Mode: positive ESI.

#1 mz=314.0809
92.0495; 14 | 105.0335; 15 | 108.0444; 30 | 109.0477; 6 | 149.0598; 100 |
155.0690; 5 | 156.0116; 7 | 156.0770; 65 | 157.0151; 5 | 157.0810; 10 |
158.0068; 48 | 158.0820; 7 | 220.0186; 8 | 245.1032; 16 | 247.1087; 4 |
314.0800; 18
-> Small ions: 158.0820 C7H12NO3+, 92.0495 C6H6N+. Formula candidates: C12H16N3O5S+ (84% of fragment height). It comes off at 155 s.

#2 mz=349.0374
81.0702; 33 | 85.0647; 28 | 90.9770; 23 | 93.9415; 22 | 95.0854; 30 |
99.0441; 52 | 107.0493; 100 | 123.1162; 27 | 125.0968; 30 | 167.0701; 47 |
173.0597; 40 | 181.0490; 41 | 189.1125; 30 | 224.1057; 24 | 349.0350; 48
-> Likely Sulfadimethoxine, COc1cc(NS(=O)(=O)c2ccc(N)cc2)nc(OC)n1 (C12H14N4O4S, [M+K]+). This scan alone may not settle the call. It comes off at 155 s.
Assigned peaks: 349.0350 precursor; 189.1125 C10H13N4+; 125.0968 C8H13O+; 107.0493 C7H7O+; 99.0441 C5H7O2+; 95.0854 C7H11+; 85.0647 C5H9O+; 81.0702 C6H9+
Structure candidates for C12H14N4O4S [M+K]+, most likely first: Sulfadimethoxine, COc1cc(NS(=O)(=O)c2ccc(N)cc2)nc(OC)n1 0.77; none of these 0.23

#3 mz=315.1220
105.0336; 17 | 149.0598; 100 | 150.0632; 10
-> Ion C18H19O5+, likely [M+H]+ of C18H18O5; structure open. This ion alone may not settle the call. It comes off at 155 s.
Assigned peaks: 149.0598 C9H9O2+; 105.0336 C7H5O+

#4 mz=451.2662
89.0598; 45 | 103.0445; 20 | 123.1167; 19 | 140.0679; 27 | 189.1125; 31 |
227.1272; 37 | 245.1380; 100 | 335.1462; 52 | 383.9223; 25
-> Small ions: 123.1167 C9H15+, 89.0598 C4H9O2+. Often a marker: 89.0598 (polyethylene glycol unit); isomers are possible. It comes off at 156 s.

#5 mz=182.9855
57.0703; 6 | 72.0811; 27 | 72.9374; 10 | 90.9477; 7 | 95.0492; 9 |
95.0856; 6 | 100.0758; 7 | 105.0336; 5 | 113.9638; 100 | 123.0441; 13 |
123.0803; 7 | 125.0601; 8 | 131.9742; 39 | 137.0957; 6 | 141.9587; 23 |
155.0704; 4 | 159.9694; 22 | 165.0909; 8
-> Reads as iron adduct ion (FeC5H7N2O2+). It comes off at 157 s.

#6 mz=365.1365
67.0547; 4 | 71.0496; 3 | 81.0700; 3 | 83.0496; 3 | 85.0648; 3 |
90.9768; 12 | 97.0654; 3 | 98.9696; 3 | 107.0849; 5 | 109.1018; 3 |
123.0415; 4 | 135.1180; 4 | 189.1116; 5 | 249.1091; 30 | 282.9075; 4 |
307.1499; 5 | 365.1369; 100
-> Ion formula probably C20H22NaO5+. It comes off at 158 s.
Assigned peaks: 365.1369 precursor; 249.1091 C12H18NaO4+; 189.1116 C9H17O4+; 123.0415 C5H8NaO2+; 109.1018 C8H13+; 107.0849 C8H11+; 98.9696 CNaO4+; 97.0654 C6H9O+; 85.0648 C5H9O+; 83.0496 C5H7O+; 81.0700 C6H9+; 71.0496 C4H7O+; 67.0547 C5H7+

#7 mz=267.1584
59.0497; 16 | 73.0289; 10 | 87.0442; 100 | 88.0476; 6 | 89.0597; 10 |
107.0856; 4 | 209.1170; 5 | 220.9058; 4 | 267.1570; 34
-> Ion formula probably C15H23O4+. The call may need more than this one scan. It comes off at 160 s.
Assigned peaks: 267.1570 precursor; 209.1170 C12H17O3+ (loss of C3H6O); 107.0856 C8H11+; 87.0442 C4H7O2+; 73.0289 C3H5O2+; 59.0497 C3H7O+

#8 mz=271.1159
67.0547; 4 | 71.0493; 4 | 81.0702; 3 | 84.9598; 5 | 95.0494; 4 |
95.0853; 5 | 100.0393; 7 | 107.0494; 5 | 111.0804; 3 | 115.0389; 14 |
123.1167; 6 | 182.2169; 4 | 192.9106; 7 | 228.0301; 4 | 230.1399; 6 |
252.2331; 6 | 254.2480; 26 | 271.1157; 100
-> Ion formula probably C11H20NaO6+. This ion alone may not settle the call. It comes off at 161 s.

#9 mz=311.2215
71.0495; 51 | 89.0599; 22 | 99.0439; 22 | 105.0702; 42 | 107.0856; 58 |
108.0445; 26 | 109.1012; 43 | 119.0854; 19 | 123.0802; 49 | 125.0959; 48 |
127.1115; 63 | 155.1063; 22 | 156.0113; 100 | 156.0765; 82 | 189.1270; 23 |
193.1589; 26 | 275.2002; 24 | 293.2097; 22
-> Ion formula probably C18H31O4+. It comes off at 162 s.
Assigned peaks: 293.2097 C18H29O3+ (loss of H2O); 275.2002 C18H27O2+ (loss of 2 H2O); 193.1589 C13H21O+; 155.1063 C9H15O2+; 127.1115 C8H15O+; 125.0959 C8H13O+; 123.0802 C8H11O+; 119.0854 C9H11+; 109.1012 C8H13+; 107.0856 C8H11+; 105.0702 C8H9+; 99.0439 C5H7O2+; 71.0495 C4H7O+

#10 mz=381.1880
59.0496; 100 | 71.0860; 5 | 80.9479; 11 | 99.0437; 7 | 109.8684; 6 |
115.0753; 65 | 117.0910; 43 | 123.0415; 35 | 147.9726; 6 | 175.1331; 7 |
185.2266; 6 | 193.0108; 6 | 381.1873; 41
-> Small ions: 71.0860 C5H11+, 59.0496 C3H7O+. Formula candidates: C18H30NaO7+ (84% of fragment height). It comes off at 162 s.

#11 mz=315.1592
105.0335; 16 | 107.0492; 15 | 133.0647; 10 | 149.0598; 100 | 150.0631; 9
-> Ion formula probably C19H23O4+. It comes off at 162 s.
Assigned peaks: 149.0598 C9H9O2+; 133.0647 C9H9O+; 107.0492 C7H7O+; 105.0335 C7H5O+

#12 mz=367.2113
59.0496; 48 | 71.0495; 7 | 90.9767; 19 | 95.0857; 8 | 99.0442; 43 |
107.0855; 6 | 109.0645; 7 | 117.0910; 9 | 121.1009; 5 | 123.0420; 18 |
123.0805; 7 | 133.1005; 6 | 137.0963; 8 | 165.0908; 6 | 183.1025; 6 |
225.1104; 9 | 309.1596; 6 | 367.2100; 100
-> Small ions: 121.1009 C9H13+, 107.0855 C8H11+, 95.0857 C7H11+, 71.0495 C4H7O+, 59.0496 C3H7O+. It comes off at 162 s.

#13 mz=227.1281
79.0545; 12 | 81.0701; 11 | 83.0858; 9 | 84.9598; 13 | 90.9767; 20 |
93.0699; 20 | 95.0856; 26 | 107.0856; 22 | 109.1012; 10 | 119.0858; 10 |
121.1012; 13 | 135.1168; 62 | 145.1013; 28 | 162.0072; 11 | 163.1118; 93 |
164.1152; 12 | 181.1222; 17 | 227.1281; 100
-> Ion C12H19O4+, likely [M+H]+ of C12H18O4; structure open. It comes off at 163 s.
Assigned peaks: 227.1281 precursor; 181.1222 C11H17O2+ (loss of CH2O2); 163.1118 C11H15O+ (loss of CH2O2 + H2O); 145.1013 C11H13+ (loss of CH6O4); 135.1168 C10H15+ (loss of C2H4O4); 121.1012 C9H13+; 119.0858 C9H11+; 109.1012 C8H13+; 107.0856 C8H11+; 95.0856 C7H11+; 93.0699 C7H9+; 83.0858 C6H11+; 81.0701 C6H9+; 79.0545 C6H7+

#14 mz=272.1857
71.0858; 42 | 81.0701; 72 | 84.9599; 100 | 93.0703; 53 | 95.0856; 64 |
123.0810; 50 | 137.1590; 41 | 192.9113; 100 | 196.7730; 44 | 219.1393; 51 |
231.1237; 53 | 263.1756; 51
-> Ion C14H26NO4+, likely [M+NH4]+ of C14H22O4; structure open. It comes off at 163 s.

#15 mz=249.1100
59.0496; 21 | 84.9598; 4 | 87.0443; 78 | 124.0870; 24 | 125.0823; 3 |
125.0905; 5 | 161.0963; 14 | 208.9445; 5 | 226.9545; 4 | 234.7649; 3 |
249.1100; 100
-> Ion C12H18NaO4+, likely [M+Na]+ of C12H18O4; structure open. This ion alone may not settle the call. It comes off at 163 s.
Assigned peaks: 249.1100 precursor; 161.0963 C11H13O+ (loss of CH5NaO3); 87.0443 C4H7O2+; 59.0496 C3H7O+

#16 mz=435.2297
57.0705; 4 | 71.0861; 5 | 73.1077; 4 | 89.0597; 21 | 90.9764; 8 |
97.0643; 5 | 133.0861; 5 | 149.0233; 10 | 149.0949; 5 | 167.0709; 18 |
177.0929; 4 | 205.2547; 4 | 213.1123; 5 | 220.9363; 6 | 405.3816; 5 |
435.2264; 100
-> Small ions: 89.0597 C4H9O2+, 71.0861 C5H11+, 57.0705 C4H9+. Often a marker: 89.0597 (polyethylene glycol unit); isomers are possible. It comes off at 164 s.

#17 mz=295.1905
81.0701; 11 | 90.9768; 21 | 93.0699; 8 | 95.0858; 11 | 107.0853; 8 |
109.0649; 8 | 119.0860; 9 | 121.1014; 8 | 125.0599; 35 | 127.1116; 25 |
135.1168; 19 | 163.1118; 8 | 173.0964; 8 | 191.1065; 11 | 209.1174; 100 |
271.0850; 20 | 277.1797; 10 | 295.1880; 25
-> Ion C17H27O4+, likely [M+H]+ of C17H26O4; structure open. It comes off at 165 s.
Assigned peaks: 295.1880 precursor; 277.1797 C17H25O3+ (loss of H2O); 209.1174 C12H17O3+ (loss of C5H10O); 191.1065 C12H15O2+; 163.1118 C11H15O+; 135.1168 C10H15+; 127.1116 C8H15O+; 125.0599 C7H9O2+; 121.1014 C9H13+; 119.0860 C9H11+; 109.0649 C7H9O+; 107.0853 C8H11+; 95.0858 C7H11+; 93.0699 C7H9+; 81.0701 C6H9+

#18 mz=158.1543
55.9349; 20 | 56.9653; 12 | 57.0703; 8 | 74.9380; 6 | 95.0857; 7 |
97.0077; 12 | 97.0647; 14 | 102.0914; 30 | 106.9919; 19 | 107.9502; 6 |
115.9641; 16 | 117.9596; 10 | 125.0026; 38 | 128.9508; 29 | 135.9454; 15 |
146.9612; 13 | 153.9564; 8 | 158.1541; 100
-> Ion C9H20NO+, likely [M+H]+ of C9H19NO; structure open. Much of the strong signal is not assigned to this ion. It comes off at 166 s.

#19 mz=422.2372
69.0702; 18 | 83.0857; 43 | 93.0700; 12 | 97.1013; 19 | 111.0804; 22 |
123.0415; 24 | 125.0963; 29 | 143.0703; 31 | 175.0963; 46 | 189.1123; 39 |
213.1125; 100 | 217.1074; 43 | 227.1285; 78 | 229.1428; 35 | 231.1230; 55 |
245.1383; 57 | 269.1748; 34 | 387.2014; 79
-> Ion formula probably C19H36NO9+. It comes off at 167 s.
Assigned peaks: 387.2014 C19H31O8+ (loss of H2O + NH3); 269.1748 C15H25O4+; 245.1383 C12H21O5+; 231.1230 C11H19O5+; 229.1428 C12H21O4+; 227.1285 C12H19O4+; 217.1074 C10H17O5+; 213.1125 C11H17O4+; 189.1123 C9H17O4+; 175.0963 C8H15O4+; 143.0703 C7H11O3+; 125.0963 C8H13O+; 111.0804 C7H11O+; 97.1013 C7H13+; 93.0700 C7H9+; 83.0857 C6H11+; 69.0702 C5H9+

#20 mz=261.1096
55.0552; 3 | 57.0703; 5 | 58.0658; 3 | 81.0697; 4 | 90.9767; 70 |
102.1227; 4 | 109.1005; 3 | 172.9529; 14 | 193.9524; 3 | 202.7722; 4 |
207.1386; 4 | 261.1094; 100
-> Reads as inorganic or metal-containing ion. It comes off at 167 s.

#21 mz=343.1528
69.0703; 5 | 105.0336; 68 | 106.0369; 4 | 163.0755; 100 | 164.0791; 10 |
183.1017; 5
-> Tentatively Di(propylene glycol) dibenzoate, CC(COCC(C)OC(=O)c1ccccc1)OC(=O)c1ccccc1 (C20H22O5, [M+H]+). Likely class: Benzene and substituted derivatives. It comes off at 168 s.
Assigned peaks: 183.1017 C10H15O3+; 163.0755 C10H11O2+; 105.0336 C7H5O+; 69.0703 C5H9+
Structure candidates for C20H22O5 [M+H]+, most likely first: Di(propylene glycol) dibenzoate, CC(COCC(C)OC(=O)c1ccccc1)OC(=O)c1ccccc1 0.60; 2-(2-benzoyloxypropoxy)propyl benzoate, CC(COC(=O)c1ccccc1)OCC(C)OC(=O)c1ccccc1 0.11; 3-(3-benzoyloxypropoxy)propyl benzoate, O=C(OCCCOCCCOC(=O)c1ccccc1)c1ccccc1 0.10; 2-(1-benzoyloxypropan-2-yloxy)propyl benzoate, CC(COC(=O)c1ccccc1)OC(C)COC(=O)c1ccccc1 0.09; none of these 0.10

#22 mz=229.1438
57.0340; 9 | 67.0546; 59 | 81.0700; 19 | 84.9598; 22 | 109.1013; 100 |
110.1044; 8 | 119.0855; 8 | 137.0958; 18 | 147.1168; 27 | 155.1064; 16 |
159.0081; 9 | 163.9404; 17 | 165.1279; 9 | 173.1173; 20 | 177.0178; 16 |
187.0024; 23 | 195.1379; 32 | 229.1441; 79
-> Ion C12H21O4+, likely [M+H]+ of C12H20O4; structure open. It comes off at 168 s.
Assigned peaks: 229.1441 precursor; 173.1173 C9H17O3+ (loss of C3H4O); 165.1279 C11H17O+ (loss of CH2O2 + H2O); 155.1064 C9H15O2+ (loss of C3H6O2); 147.1168 C11H15+ (loss of CH6O4); 137.0958 C9H13O+ (loss of C3H8O3); 119.0855 C9H11+; 109.1013 C8H13+; 81.0700 C6H9+; 67.0546 C5H7+; 57.0340 C3H5O+

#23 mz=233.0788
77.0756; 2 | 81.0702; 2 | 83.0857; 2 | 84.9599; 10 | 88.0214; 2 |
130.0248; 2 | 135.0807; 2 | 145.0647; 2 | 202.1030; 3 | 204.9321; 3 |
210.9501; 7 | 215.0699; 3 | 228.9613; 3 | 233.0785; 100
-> Reads as inorganic or metal-containing ion. This scan alone may not settle the call. It comes off at 169 s.

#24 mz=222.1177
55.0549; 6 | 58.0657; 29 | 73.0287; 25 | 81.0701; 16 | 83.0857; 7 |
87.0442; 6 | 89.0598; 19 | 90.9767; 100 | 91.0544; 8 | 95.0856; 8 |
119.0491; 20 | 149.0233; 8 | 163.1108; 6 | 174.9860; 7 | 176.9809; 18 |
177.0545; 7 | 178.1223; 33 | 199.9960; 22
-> Small ions: 89.0598 C4H9O2+, 87.0442 C4H7O2+, 83.0857 C6H11+, 73.0287 C3H5O2+, 58.0657 C3H8N+, 55.0549 C4H7+. Often a marker: 89.0598 (polyethylene glycol unit); isomers are possible. It comes off at 169 s.

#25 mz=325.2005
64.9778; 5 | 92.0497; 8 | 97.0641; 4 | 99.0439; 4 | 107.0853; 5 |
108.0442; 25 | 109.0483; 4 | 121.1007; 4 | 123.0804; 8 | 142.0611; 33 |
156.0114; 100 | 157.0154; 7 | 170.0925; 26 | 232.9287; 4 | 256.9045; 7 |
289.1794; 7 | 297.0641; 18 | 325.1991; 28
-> Ion formula probably C18H29O5+. The call may need more than this one scan. It comes off at 169 s.

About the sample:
Instrument: Q Exactive
Study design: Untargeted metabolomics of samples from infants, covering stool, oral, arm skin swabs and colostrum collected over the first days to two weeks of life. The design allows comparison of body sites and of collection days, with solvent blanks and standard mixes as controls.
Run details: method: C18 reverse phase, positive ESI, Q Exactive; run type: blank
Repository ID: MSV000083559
